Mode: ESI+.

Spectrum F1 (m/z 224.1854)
mz:58.065 | ab:5
mz:59.049 | ab:19 | ann:C3H7O+ (loss of C7H19NO3)
mz:60.081 | ab:4
mz:73.065 | ab:100 | ann:C4H9O+ (loss of C6H17NO3)
mz:79.054 | ab:11 | ann:C6H7+ (loss of C4H19NO4)
mz:91.054 | ab:6 | ann:C7H7+ (loss of C3H19NO4)
mz:93.070 | ab:30 | ann:C7H9+ (loss of C3H17NO4)
mz:113.964 | ab:8
mz:117.091 | ab:5 | ann:C6H13O2+ (loss of C4H13NO2)
mz:121.065 | ab:12
mz:131.107 | ab:19 | ann:C7H15O2+ (loss of C3H11NO2)
mz:131.974 | ab:5
mz:155.975 | ab:10
mz:159.969 | ab:9
mz:165.054 | ab:21
mz:177.956 | ab:6
mz:200.972 | ab:5
mz:207.158 | ab:9 | ann:C10H23O4+ (loss of NH3)
Call: Best ion formula, uncertain: C10H26NO4+. Retention time: 4.7 min.

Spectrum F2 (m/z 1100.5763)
mz:70.065 | ab:100 | ann:C4H8N+
mz:72.081 | ab:5 | ann:C4H10N+
mz:120.080 | ab:4 | ann:C8H10N+
mz:127.086 | ab:8 | ann:C6H11N2O+
mz:136.075 | ab:16 | ann:C8H10NO+
mz:155.081 | ab:32 | ann:C7H11N2O2+
mz:183.149 | ab:29 | ann:C10H19N2O+
mz:217.133 | ab:13 | ann:C13H17N2O+
mz:230.113 | ab:17 | ann:C9H16N3O4+
mz:235.143 | ab:5 | ann:C13H19N2O2+
mz:240.170 | ab:7
mz:245.128 | ab:5 | ann:C14H17N2O2+
mz:252.134 | ab:11 | ann:C12H18N3O3+
mz:263.139 | ab:4 | ann:C14H19N2O3+
mz:337.222 | ab:26
mz:365.216 | ab:9
mz:1100.574 | ab:44 | ann:C55H78N11O13+ precursor
Call: [M+H]+ of C55H77N11O13; a weak lead is CCC(C)C(NC(=O)C1CCCN1C(=O)CNC(=O)C1CCCN1C(=O)C(Cc1ccccc1)NC(=O)C1CCCN1C(=O)C(Cc1ccc(O)cc1)NC(=O)C(N)C(C)C)C(=O)N1CCCC1C(=O)NC(CC(N)=O)C(=O)O or something close to it. Class: Carboxylic acids and derivatives. Retention time: 4.7 min.
Candidates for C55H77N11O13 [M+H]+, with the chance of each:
- CCC(C)C(NC(=O)C1CCCN1C(=O)CNC(=O)C1CCCN1C(=O)C(Cc1ccccc1)NC(=O)C1CCCN1C(=O)C(Cc1ccc(O)cc1)NC(=O)C(N)C(C)C)C(=O)N1CCCC1C(=O)NC(CC(N)=O)C(=O)O, p=0.56
- other, p=0.44

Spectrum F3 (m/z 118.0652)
mz:57.070 | ab:6
mz:58.065 | ab:12
mz:59.073 | ab:7
mz:72.081 | ab:34
mz:76.933 | ab:10
mz:89.985 | ab:4
mz:91.054 | ab:93 | ann:C7H7+ (loss of HCN)
mz:95.049 | ab:7
mz:100.112 | ab:9
mz:118.065 | ab:100 | ann:C8H8N+ precursor
Call: Ion formula C8H8N+; adduct and structure open. This scan alone may not settle the call. Retention time: 5.0 min.

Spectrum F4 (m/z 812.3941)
mz:56.050 | ab:6 | ann:C3H6N+
mz:60.006 | ab:4
mz:60.045 | ab:6 | ann:C2H6NO+
mz:61.011 | ab:5
mz:70.065 | ab:57 | ann:C4H8N+
mz:72.081 | ab:10 | ann:C4H10N+
mz:84.044 | ab:13 | ann:C4H6NO+
mz:84.081 | ab:23 | ann:C5H10N+
mz:86.096 | ab:20 | ann:C5H12N+
mz:102.055 | ab:5 | ann:C4H8NO2+
mz:104.053 | ab:5
mz:110.071 | ab:14 | ann:C5H8N3+
mz:112.087 | ab:5 | ann:C5H10N3+
mz:120.081 | ab:24 | ann:C8H10N+
mz:129.102 | ab:11 | ann:C6H13N2O+
mz:136.075 | ab:11 | ann:C6H8N4+•
mz:583.500 | ab:6
mz:624.391 | ab:6
mz:699.301 | ab:9
mz:812.394 | ab:100 | ann:C41H55N7NaO9+ precursor
Call: [M+Na]+ of C41H55N7O9; a weak lead is CCC(C)C(NC(=O)C1CCCN1C(=O)CNC(=O)C1CCCN1C(=O)C(Cc1ccccc1)NC(=O)C1CCCN1C(=O)C(N)Cc1ccc(O)cc1)C(=O)O or something close to it. Another ion of the same compound would help confirm this. Retention time: 4.8 min.

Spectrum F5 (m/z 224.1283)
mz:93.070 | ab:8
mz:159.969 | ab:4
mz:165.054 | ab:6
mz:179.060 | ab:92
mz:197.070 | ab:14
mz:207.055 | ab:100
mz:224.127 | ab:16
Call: Ion formula C12H18NO3+; adduct and structure open. This scan alone may not settle the call. Much of the strong signal is not assigned to this ion. Retention time: 5.1 min.

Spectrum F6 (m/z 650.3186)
mz:70.065 | ab:100 | ann:C4H8N+
mz:86.096 | ab:18 | ann:C5H12N+
mz:133.849 | ab:5
mz:279.133 | ab:46 | ann:C14H19N2O4+
mz:650.319 | ab:25 | ann:C34H44N5O8+ precursor
Call: Best ion formula, uncertain: C34H44N5O8+. Retention time: 5.1 min.

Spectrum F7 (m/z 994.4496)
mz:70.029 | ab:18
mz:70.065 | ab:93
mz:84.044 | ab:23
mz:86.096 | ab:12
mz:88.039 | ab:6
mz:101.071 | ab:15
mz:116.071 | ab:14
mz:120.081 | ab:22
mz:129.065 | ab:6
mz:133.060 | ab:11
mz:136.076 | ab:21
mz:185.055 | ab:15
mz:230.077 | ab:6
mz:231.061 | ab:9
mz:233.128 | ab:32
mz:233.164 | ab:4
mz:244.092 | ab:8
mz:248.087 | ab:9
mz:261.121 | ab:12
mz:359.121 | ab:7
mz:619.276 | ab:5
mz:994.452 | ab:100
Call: Fragments with one fitting formula: 136.076 C8H10NO+, 129.065 C5H9N2O2+, 120.081 C8H10N+, 116.071 C5H10NO2+, 101.071 C4H9N2O+, 88.039 C3H6NO2+, 86.096 C5H12N+, 84.044 C4H6NO+, 70.065 C4H8N+, 70.029 C3H4NO+. Commonly read as 136.076 (tyrosine immonium), 120.081 (phenylalanine immonium), 84.044 (glutamate or glutamine fragment), though other structures fit. Formula: undetermined. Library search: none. Retention time: 4.7 min.

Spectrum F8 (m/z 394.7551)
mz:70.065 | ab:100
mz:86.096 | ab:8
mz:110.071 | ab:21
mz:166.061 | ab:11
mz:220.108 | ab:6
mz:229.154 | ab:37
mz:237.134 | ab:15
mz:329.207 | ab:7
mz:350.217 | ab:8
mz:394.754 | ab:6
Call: Fragments with one fitting formula: 110.071 C5H8N3+, 86.096 C5H12N+, 70.065 C4H8N+. Commonly read as 110.071 (histidine immonium), 70.065 (proline immonium), though other structures fit. Formula: undetermined. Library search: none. Retention time: 4.8 min.

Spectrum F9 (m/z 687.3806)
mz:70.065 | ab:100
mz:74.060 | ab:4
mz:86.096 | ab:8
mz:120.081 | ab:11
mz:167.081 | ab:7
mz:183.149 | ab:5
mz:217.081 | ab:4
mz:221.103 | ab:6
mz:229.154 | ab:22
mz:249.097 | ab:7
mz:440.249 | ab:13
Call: Fragments with one fitting formula: 167.081 C8H11N2O2+, 120.081 C8H10N+, 86.096 C5H12N+, 70.065 C4H8N+. Commonly read as 70.065 (proline immonium), though other structures fit. Formula: undetermined. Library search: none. Retention time: 4.7 min.

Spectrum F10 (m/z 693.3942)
mz:55.054 | ab:3 | ann:C4H7+
mz:55.988 | ab:2
mz:69.070 | ab:2 | ann:C5H9+
mz:70.065 | ab:19 | ann:C4H8N+
mz:72.081 | ab:11 | ann:C4H10N+
mz:84.044 | ab:3 | ann:C4H6NO+
mz:84.081 | ab:6 | ann:C5H10N+
mz:86.096 | ab:10 | ann:C5H12N+
mz:110.071 | ab:2 | ann:C5H8N3+
mz:120.081 | ab:6 | ann:C8H10N+
mz:129.102 | ab:3 | ann:C6H13N2O+
mz:136.076 | ab:2 | ann:C8H10NO+
mz:138.053 | ab:7 | ann:C5H9NNaO2+
mz:239.136 | ab:3 | ann:C10H20N2NaO3+
mz:255.193 | ab:2
mz:336.190 | ab:7
mz:402.928 | ab:2
mz:433.241 | ab:21
mz:534.299 | ab:4
mz:580.310 | ab:32 | ann:C29H43N5NaO6+ (loss of C6H11NO)
mz:693.393 | ab:100 | ann:C35H54N6NaO7+ precursor
Call: C35H54N6NaO7+; most likely C35H54N6O7 as [M+Na]+. No structure assigned. Retention time: 5.0 min.

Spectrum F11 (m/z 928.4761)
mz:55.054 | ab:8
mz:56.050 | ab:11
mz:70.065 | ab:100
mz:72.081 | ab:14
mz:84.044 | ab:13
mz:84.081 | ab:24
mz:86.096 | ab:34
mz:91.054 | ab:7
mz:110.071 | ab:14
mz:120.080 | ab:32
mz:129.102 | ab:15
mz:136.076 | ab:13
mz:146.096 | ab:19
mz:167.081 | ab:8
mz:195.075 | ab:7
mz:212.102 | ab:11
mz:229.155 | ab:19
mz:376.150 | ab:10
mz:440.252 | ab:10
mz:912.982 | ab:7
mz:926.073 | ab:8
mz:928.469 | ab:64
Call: Fragments with one fitting formula: 167.081 C8H11N2O2+, 146.096 C10H12N+, 136.076 C8H10NO+, 129.102 C6H13N2O+, 120.080 C8H10N+, 110.071 C5H8N3+, 91.054 C7H7+, 86.096 C5H12N+, 84.081 C5H10N+, 84.044 C4H6NO+, 72.081 C4H10N+, 70.065 C4H8N+, 56.050 C3H6N+, 55.054 C4H7+. Commonly read as 120.080 (phenylalanine immonium), 86.096 (leucine or isoleucine immonium), 84.081 (lysine or pipecolate immonium), though other structures fit. Formula: undetermined. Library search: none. Retention time: 4.9 min.

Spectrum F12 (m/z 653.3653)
mz:70.065 | ab:53 | ann:C4H8N+
mz:72.081 | ab:3 | ann:C4H10N+
mz:86.096 | ab:5 | ann:C5H12N+
mz:96.081 | ab:49 | ann:C6H10N+
mz:120.080 | ab:5 | ann:C8H10N+
mz:124.075 | ab:4 | ann:C7H10NO+
mz:127.086 | ab:5 | ann:C6H11N2O+
mz:146.096 | ab:75 | ann:C10H12N+
mz:155.081 | ab:6 | ann:C7H11N2O2+
mz:183.148 | ab:3 | ann:C10H19N2O+
mz:229.154 | ab:16 | ann:C11H21N2O3+
mz:243.124 | ab:4 | ann:C13H15N4O+
mz:243.148 | ab:56 | ann:C15H19N2O+
mz:271.143 | ab:7
mz:286.175 | ab:5
mz:653.363 | ab:100 | ann:C34H49N6O7+ precursor
Call: Best ion formula, uncertain: C34H49N6O7+. Another ion of the same compound would help confirm this. Retention time: 4.8 min.

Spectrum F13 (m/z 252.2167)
mz:57.034 | ab:7 | ann:C3H5O+ (loss of C9H25NO3)
mz:59.049 | ab:31 | ann:C3H7O+ (loss of C9H23NO3)
mz:68.064 | ab:5
mz:73.065 | ab:100 | ann:C4H9O+ (loss of C8H21NO3)
mz:117.091 | ab:11 | ann:C6H13O2+ (loss of C6H17NO2)
mz:131.106 | ab:44 | ann:C7H15O2+ (loss of C5H15NO2)
mz:144.961 | ab:7
mz:207.159 | ab:35 | ann:C10H23O4+ (loss of C2H7N)
mz:234.184 | ab:6
mz:252.217 | ab:8 | ann:C12H30NO4+ precursor
Call: C12H30NO4+; most likely C12H26O4 as [M+NH4]+. No structure assigned. Class: Organooxygen compounds. Retention time: 4.7 min.
Candidates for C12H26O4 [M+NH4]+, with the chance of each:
- 2-[2-(2-ethoxypropoxy)propoxy]-1-methoxypropane, CCOC(C)COC(C)COC(C)COC, p=0.19
- 1-ethoxy-2-[2-(2-methoxypropoxy)propoxy]propane, CCOCC(C)OCC(C)OCC(C)OC, p=0.19
- other, p=0.62

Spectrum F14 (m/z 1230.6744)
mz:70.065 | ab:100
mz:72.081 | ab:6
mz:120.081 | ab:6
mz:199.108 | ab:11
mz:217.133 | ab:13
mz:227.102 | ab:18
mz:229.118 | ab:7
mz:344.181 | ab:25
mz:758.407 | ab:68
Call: Fragments with one fitting formula: 120.081 C8H10N+, 72.081 C4H10N+, 70.065 C4H8N+. Commonly read as 70.065 (proline immonium), though other structures fit. Formula: undetermined. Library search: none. Retention time: 4.6 min.

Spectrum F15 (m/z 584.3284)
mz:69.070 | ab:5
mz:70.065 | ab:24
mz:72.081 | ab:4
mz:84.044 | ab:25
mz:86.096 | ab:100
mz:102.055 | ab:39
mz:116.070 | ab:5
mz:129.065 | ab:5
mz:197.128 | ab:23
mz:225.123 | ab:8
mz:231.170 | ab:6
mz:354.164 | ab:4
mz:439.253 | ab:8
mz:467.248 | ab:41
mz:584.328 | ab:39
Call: Fragments with one fitting formula: 102.055 C4H8NO2+, 86.096 C5H12N+, 84.044 C4H6NO+, 70.065 C4H8N+, 69.070 C5H9+. Commonly read as 86.096 (leucine or isoleucine immonium), 84.044 (glutamate or glutamine fragment), 70.065 (proline immonium), though other structures fit. Formula: undetermined. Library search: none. Retention time: 4.9 min.

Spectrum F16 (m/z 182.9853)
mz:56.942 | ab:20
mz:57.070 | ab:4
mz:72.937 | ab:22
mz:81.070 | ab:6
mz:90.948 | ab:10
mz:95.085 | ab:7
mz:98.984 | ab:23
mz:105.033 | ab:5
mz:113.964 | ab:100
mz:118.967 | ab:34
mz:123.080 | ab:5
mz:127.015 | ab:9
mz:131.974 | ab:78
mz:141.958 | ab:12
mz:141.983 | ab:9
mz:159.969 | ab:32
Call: Reads as iron adduct ion (FeC5H7N2O2+). Retention time: 5.0 min.

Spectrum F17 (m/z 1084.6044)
mz:70.065 | ab:100 | ann:C4H8N+
mz:72.081 | ab:22 | ann:C4H10N+
mz:74.060 | ab:14 | ann:C3H8NO+
mz:84.044 | ab:10 | ann:C4H6NO+
mz:86.096 | ab:7 | ann:C5H12N+
mz:101.071 | ab:6 | ann:C4H9N2O+
mz:119.082 | ab:6 | ann:C4H11N2O2+
mz:120.080 | ab:4 | ann:C8H10N+
mz:169.133 | ab:29 | ann:C9H17N2O+
mz:171.113 | ab:6 | ann:C8H15N2O2+
mz:195.077 | ab:5 | ann:C9H11N2O3+
mz:197.128 | ab:21 | ann:C10H17N2O2+
mz:212.103 | ab:5 | ann:C9H14N3O3+
mz:213.087 | ab:6
mz:230.112 | ab:11 | ann:C7H14N6O3+•
mz:263.138 | ab:21 | ann:C12H17N5O2+•
mz:296.196 | ab:12 | ann:C13H24N6O2+•
mz:360.190 | ab:15
mz:406.494 | ab:4
mz:815.526 | ab:5
mz:1039.059 | ab:5
mz:1084.605 | ab:58 | ann:C52H82N11O14+ precursor
Call: Best ion formula, uncertain: C52H82N11O14+. Retention time: 4.9 min.
Candidates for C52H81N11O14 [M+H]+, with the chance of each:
- CC(C)C(NC(=O)C(NC(=O)C1CCCN1C(=O)C(NC(=O)C(CCC(N)=O)NC(=O)C(N)C(C)O)C(C)O)C(C)C)C(=O)NC(C(=O)N1CCCC1C(=O)N1CCCC1C(=O)NC(Cc1ccccc1)C(=O)O)C(C)C, p=0.28
- other, p=0.72

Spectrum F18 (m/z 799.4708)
mz:70.065 | ab:91 | ann:C4H8N+
mz:72.081 | ab:19 | ann:C4H10N+
mz:84.044 | ab:7 | ann:C4H6NO+
mz:84.080 | ab:7 | ann:C5H10N+
mz:86.096 | ab:20 | ann:C5H12N+
mz:120.081 | ab:38 | ann:C8H10N+
mz:129.102 | ab:5 | ann:C6H13N2O+
mz:130.050 | ab:9 | ann:C5H8NO3+
mz:147.076 | ab:22 | ann:C5H11N2O3+
mz:169.133 | ab:12 | ann:C9H17N2O+
mz:183.149 | ab:4 | ann:C10H19N2O+
mz:197.129 | ab:4 | ann:C10H17N2O2+
mz:211.144 | ab:5 | ann:C11H19N2O2+
mz:217.133 | ab:4 | ann:C13H17N2O+
mz:219.149 | ab:11 | ann:C13H19N2O+
mz:244.129 | ab:45 | ann:C10H18N3O4+
mz:245.128 | ab:4 | ann:C14H17N2O2+
mz:247.144 | ab:9 | ann:C14H19N2O2+
mz:440.249 | ab:6 | ann:C20H34N5O6+
mz:799.469 | ab:100 | ann:C40H63N8O9+ precursor
Call: Best ion formula, uncertain: C40H63N8O9+. Retention time: 4.8 min.

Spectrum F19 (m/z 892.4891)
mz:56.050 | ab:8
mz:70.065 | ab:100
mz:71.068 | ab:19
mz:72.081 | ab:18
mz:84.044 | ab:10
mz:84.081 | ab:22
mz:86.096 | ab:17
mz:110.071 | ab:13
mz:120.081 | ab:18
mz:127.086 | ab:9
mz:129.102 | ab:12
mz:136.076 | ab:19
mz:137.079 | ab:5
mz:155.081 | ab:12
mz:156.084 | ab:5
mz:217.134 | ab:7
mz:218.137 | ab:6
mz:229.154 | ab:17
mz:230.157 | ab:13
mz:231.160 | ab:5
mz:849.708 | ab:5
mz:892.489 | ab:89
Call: Fragments with one fitting formula: 155.081 C7H11N2O2+, 136.076 C8H10NO+, 127.086 C6H11N2O+, 120.081 C8H10N+, 110.071 C5H8N3+, 86.096 C5H12N+, 84.081 C5H10N+, 84.044 C4H6NO+, 72.081 C4H10N+, 70.065 C4H8N+, 56.050 C3H6N+. Commonly read as 136.076 (tyrosine immonium), 120.081 (phenylalanine immonium), 86.096 (leucine or isoleucine immonium), though other structures fit. Formula: undetermined. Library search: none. Retention time: 4.9 min.

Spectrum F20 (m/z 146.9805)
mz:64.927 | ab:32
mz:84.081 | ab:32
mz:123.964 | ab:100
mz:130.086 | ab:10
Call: Reads as inorganic or metal-containing ion. Retention time: 5.1 min.

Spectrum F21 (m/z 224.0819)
mz:93.070 | ab:6
mz:165.054 | ab:5
mz:179.060 | ab:74 | ann:C12H7N2+ (loss of CH3NO)
mz:197.070 | ab:9 | ann:C12H9N2O+ (loss of HCN)
mz:207.055 | ab:100 | ann:C13H7N2O+ (loss of NH3)
mz:224.081 | ab:38 | ann:C13H10N3O+ precursor
Call: [M+H]+ of C13H9N3O, probably phenazine-1-carboxamide, NC(=O)c1cccc2nc3ccccc3nc12. Class: Diazanaphthalenes. Retention time: 5.1 min.
Candidates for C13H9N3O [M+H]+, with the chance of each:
- phenazine-1-carboxamide, NC(=O)c1cccc2nc3ccccc3nc12, p=0.86
- other, p=0.14

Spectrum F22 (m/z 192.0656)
mz:84.081 | ab:57
mz:87.893 | ab:6
mz:94.065 | ab:32 | ann:C6H8N+ (loss of C4H2O3)
mz:99.008 | ab:13 | ann:C4H3O3+ (loss of C6H7N)
mz:104.049 | ab:12 | ann:C7H6N+ (loss of C3H4O3)
mz:107.917 | ab:6
mz:128.019 | ab:14
mz:130.086 | ab:23
mz:132.044 | ab:28 | ann:C8H6NO+ (loss of C2H4O2)
mz:146.060 | ab:100 | ann:C9H8NO+ (loss of CH2O2)
mz:150.055 | ab:25 | ann:C8H8NO2+ (loss of C2H2O)
mz:161.047 | ab:67 | ann:C9H7NO2+•
mz:161.841 | ab:7
mz:164.071 | ab:11 | ann:C9H10NO2+ (loss of CO)
mz:167.060 | ab:13
mz:168.978 | ab:10
mz:171.083 | ab:13
mz:174.055 | ab:26 | ann:C10H8NO2+ (loss of H2O)
mz:185.071 | ab:37
mz:186.074 | ab:11
mz:192.065 | ab:28 | ann:C10H10NO3+ precursor
Call: C10H10NO3+; most likely C10H9NO3 as [M+H]+. No structure assigned. Retention time: 4.8 min.

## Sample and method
Instrument: Q Exactive
Study design: Eight clinical Pseudomonas aeruginosa isolates from cystic fibrosis patients were cultured in LB and extracted with three solvent methods to profile specialized metabolites such as quinolones, rhamnolipids, phenazines and pyochelins. Extraction solvent effects on metabolite diversity were compared.
Run type: blank
Title: P aeruginosa specialized metabolome
Tags: cystic fibrosis, pseudomonas
